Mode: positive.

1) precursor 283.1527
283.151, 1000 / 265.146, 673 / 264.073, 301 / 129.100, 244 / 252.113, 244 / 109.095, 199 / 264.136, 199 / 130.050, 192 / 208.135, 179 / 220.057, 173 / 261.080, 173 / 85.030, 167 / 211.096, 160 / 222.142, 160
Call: Neutral losses: CH5N to 252.113. Retention time: 2.0 min.

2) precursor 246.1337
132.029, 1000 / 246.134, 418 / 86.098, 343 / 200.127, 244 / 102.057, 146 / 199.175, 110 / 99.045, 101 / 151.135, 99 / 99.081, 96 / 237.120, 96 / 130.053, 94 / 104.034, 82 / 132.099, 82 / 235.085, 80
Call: Tentative composition C11H20NO5+. A better scan would help confirm this. Confidence 0.67. Retention time: 2.0 min.
Assigned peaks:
  86.098 C5H12N+ loss of C6H8O5
  99.045 C5H7O2+ loss of C6H13NO3
  99.081 C6H11O+ loss of C5H9NO4
  102.057 C4H8NO2+ loss of C7H12O3
  104.034 C3H6NO3+ loss of C8H14O2
  132.029 C4H6NO4+ loss of C7H14O
  200.127 C10H18NO3+ loss of CH2O2
  246.134 precursor

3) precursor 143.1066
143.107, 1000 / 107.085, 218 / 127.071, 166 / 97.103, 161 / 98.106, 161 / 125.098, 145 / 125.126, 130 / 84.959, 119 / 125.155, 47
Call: Ion C8H15O2+, likely [M+H]+ of C8H14O2; structure open. Retention time: 1.6 min.

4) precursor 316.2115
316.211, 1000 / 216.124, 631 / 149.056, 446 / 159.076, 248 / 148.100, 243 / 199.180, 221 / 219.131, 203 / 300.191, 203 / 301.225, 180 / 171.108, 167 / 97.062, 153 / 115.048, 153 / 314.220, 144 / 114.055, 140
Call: Tentative composition C16H30NO5+. A better scan would help confirm this. Much of the strong signal is not assigned to this ion. Retention time: 1.9 min.

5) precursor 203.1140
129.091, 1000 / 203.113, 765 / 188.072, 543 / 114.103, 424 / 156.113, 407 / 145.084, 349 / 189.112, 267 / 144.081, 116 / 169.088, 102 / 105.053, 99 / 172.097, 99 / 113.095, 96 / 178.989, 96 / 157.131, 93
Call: Ion formula C7H15N4O3+; adduct and structure open. A better scan would help confirm this. Retention time: 1.4 min.

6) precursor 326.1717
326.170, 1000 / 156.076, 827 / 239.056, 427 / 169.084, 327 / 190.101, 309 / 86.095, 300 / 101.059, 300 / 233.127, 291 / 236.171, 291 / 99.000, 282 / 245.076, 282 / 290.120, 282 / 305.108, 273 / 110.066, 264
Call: Tentative composition C15H24N3O5+. A better scan would help confirm this. Retention time: 2.0 min.

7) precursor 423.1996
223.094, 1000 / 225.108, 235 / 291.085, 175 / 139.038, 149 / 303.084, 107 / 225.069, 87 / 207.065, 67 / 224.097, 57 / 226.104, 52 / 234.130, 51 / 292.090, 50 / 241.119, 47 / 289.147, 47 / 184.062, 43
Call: Tentative composition C20H32NaO8+. A better scan would help confirm this. Confidence 0.84. Retention time: 2.0 min.
Assigned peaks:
  225.108 C10H18NaO4+ loss of C10H14O4
  241.119 C14H18NaO2+ loss of C6H14O6
  289.147 C17H21O4+ loss of C3H11NaO4
  291.085 C13H16NaO6+ loss of C7H16O2

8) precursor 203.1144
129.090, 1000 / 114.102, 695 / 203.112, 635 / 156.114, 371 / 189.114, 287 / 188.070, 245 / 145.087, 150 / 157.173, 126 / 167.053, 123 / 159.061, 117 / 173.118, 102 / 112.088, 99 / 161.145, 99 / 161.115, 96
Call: Tentative composition C7H15N4O3+. Confidence 0.67. Retention time: 1.5 min.
Assigned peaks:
  112.088 C5H10N3+ loss of C2H5NO3
  114.102 C5H12N3+ loss of C2H3NO3
  203.112 precursor

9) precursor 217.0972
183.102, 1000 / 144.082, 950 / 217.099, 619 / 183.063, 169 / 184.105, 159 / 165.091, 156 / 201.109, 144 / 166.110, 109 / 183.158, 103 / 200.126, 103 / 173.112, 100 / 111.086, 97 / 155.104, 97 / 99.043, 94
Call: Tentative composition C12H13N2O2+. Much of the strong signal is not assigned to this ion. Retention time: 1.9 min.

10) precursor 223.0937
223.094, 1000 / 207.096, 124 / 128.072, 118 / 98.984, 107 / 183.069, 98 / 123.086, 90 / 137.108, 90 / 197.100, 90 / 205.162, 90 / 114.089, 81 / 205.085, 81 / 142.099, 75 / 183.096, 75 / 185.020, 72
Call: Tentative composition C10H16NaO4+. A better scan would help confirm this. Retention time: 1.9 min.

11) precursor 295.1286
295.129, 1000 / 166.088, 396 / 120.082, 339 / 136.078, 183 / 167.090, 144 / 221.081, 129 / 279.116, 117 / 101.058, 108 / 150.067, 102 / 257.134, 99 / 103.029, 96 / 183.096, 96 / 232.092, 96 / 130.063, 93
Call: Tentative composition C14H19N2O5+. Likely class: Carboxylic acids and derivatives. Confidence 0.66. Retention time: 1.9 min.
Assigned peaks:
  101.058 C5H9O2+ loss of C9H10N2O3
  120.082 C8H10N+ loss of C6H9NO5
  136.078 C8H10NO+ loss of C6H9NO4
  166.088 C9H12NO2+ loss of C5H7NO3
  221.081 C12H13O4+ loss of C2H6N2O
  295.129 precursor
Ranked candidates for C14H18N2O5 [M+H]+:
  24% Glutamylphenylalanine, NC(CCC(=O)NC(Cc1ccccc1)C(=O)O)C(=O)O
  6% Gaburedin A, O=C(O)CCCNC(=O)NC(Cc1ccccc1)C(=O)O
  4% CC(=O)NC(CO)C(=O)NC(Cc1ccccc1)C(=O)O
  66% not listed

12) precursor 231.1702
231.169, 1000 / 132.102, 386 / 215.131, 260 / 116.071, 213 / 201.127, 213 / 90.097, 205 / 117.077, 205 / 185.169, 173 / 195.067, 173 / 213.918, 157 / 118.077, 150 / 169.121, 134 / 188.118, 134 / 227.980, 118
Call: Tentative composition C11H23N2O3+. A better scan would help confirm this. Retention time: 1.6 min.

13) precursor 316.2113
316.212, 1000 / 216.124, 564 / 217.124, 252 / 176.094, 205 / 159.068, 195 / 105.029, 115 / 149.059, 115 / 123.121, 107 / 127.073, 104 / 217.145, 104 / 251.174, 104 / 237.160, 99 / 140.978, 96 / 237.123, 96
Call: Ion C16H30NO5+, likely [M+H]+ of C16H29NO5; structure open. Retention time: 2.0 min.

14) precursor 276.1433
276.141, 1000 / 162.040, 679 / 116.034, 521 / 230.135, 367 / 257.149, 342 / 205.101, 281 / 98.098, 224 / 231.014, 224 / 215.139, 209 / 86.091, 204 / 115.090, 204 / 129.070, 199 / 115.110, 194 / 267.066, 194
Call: Small ions: 116.034 C4H6NO3+, 98.098 C6H12N+. Retention time: 1.9 min.

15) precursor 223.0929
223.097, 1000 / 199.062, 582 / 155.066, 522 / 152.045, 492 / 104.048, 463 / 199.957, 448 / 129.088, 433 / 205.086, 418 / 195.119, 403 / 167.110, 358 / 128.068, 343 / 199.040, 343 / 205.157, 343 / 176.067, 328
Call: Tentative composition C10H16NaO4+. Another ion of the same compound would help confirm this. Much of the strong signal is not assigned to this ion. Retention time: 1.8 min.

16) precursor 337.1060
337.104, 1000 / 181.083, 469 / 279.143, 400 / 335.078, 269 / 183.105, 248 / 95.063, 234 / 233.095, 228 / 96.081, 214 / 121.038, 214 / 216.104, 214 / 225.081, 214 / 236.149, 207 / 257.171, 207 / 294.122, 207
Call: Tentative composition C18H18NaO5+. Another ion of the same compound would help confirm this. Much of the strong signal is not assigned to this ion. Retention time: 1.7 min.

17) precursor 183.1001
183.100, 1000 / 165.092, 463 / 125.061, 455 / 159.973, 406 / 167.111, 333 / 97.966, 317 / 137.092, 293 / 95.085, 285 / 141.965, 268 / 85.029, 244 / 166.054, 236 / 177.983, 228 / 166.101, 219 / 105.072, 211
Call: Tentative composition C10H15O3+. Possibly formed in the source. Retention time: 1.8 min.

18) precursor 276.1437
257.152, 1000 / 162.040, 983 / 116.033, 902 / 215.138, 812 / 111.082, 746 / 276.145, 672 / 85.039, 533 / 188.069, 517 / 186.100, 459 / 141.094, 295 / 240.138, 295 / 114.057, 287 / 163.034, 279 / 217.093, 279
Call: Small ions: 116.033 C4H6NO3+, 114.057 C5H8NO2+, 85.039 C3H5N2O+. Retention time: 1.9 min.

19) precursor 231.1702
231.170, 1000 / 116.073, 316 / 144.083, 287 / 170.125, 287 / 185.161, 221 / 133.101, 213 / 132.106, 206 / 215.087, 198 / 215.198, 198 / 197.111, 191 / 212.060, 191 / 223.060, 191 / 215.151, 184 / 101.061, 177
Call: Tentative composition C11H23N2O3+. A better scan would help confirm this. Retention time: 1.5 min.

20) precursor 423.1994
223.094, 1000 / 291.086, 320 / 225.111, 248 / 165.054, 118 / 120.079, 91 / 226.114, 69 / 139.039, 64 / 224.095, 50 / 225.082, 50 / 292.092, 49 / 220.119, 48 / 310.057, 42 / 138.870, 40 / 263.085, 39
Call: Tentative composition C20H32NaO8+. Confidence 0.86. Retention time: 2.0 min.
Assigned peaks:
  139.039 C7H7O3+
  291.086 C13H16NaO6+ loss of C7H16O2

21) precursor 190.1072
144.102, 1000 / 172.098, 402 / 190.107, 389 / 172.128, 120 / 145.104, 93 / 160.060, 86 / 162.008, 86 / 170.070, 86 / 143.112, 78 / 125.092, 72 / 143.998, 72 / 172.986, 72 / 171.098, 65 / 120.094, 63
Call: Ion formula C8H16NO4+; adduct and structure open. Likely class: Carboxylic acids and derivatives. A better scan would help confirm this. Confidence 0.98. Retention time: 2.0 min.
Assigned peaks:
  144.102 C7H14NO2+ loss of CH2O2
  160.060 C6H10NO4+ loss of C2H6
  172.098 C8H14NO3+ loss of H2O
  190.107 precursor

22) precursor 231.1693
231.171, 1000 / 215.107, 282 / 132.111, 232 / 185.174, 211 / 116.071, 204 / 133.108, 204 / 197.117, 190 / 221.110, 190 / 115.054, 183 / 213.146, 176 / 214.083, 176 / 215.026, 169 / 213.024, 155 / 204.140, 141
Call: Tentative composition C11H23N2O3+. A better scan would help confirm this. Retention time: 1.6 min.

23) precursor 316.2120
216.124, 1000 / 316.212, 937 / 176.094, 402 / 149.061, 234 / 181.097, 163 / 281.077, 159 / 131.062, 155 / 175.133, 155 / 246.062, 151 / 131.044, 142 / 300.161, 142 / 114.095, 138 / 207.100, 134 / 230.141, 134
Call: Tentative composition C16H30NO5+. A better scan would help confirm this. Retention time: 2.0 min.

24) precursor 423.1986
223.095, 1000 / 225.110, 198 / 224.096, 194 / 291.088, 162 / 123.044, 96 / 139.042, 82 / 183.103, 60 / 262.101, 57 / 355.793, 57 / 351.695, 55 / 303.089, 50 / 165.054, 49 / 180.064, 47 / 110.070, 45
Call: Tentative composition C20H32NaO8+. Confidence 0.86. Retention time: 1.9 min.
Assigned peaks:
  183.103 C10H15O3+
  225.110 C10H18NaO4+ loss of C10H14O4

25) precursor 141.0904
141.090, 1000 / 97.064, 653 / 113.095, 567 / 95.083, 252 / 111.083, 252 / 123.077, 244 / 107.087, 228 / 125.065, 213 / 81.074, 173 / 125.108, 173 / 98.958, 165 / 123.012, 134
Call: Ion C8H13O2+, likely [M+H]+ of C8H12O2; structure open. Retention time: 1.6 min.

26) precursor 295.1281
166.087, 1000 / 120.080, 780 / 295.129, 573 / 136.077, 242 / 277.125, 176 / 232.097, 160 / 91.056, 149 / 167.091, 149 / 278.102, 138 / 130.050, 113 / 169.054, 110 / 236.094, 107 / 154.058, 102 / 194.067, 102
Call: Likely Glutamylphenylalanine, NC(CCC(=O)NC(Cc1ccccc1)C(=O)O)C(=O)O (C14H18N2O5, [M+H]+). Likely class: Carboxylic acids and derivatives. Confidence 0.79. Retention time: 1.9 min.
Assigned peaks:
  120.080 C8H10N+ phenylalanine immonium
  130.050 C5H8NO3+ (piece *C(=O)CCC(N)C(=O)O)
  136.077 C8H10NO+ loss of C6H9NO4
  166.087 C9H12NO2+ (piece *NC(Cc1ccccc1)C(=O)O)
  232.097 C13H14NO3+ loss of CH5NO2
  236.094 C12H14NO4+ loss of C2H5NO
  278.102 C14H16NO5+ loss of NH3
  295.129 precursor
Ranked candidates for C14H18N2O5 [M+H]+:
  79% Glutamylphenylalanine, NC(CCC(=O)NC(Cc1ccccc1)C(=O)O)C(=O)O
  21% not listed

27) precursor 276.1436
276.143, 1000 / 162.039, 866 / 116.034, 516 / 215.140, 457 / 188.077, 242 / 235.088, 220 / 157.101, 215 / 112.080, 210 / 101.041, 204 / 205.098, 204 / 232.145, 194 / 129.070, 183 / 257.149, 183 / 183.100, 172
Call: Unassigned. Retention time: 1.9 min.

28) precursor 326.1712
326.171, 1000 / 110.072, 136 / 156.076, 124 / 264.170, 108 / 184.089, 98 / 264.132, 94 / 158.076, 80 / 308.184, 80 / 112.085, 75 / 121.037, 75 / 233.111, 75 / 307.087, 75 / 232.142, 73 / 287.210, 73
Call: Tentative composition C15H24N3O5+. A better scan would help confirm this. Confidence 0.72. Retention time: 2.0 min.
Assigned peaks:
  110.072 C5H8N3+
  112.085 C5H10N3+
  156.076 C6H10N3O2+ loss of C9H14O3
  233.111 C9H17N2O5+ loss of C6H7N
  264.132 C13H18N3O3+ loss of C2H6O2
  264.170 C14H22N3O2+ loss of CH2O3
  326.171 precursor
Ranked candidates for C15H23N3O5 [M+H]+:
  13% O=C(O)CCCCCCCC(=O)NC(Cc1cnc[nH]1)C(=O)O (in silico)
  87% not listed

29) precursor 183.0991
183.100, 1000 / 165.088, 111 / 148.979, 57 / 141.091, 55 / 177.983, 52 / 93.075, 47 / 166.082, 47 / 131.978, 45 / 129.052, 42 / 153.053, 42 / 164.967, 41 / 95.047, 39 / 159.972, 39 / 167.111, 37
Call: Tentative composition C8H16NaO3+. A better scan would help confirm this. Retention time: 1.6 min.

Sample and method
Source: Homo sapiens
Instrument: maXis
Study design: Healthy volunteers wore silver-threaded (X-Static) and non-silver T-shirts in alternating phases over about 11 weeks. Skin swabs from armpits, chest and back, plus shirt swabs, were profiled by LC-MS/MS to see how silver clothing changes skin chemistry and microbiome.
Time: Week 8
Method: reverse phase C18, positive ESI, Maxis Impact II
Material: skin swab, lower back
Clinical group: healthy
Study: Lululemon clothes study
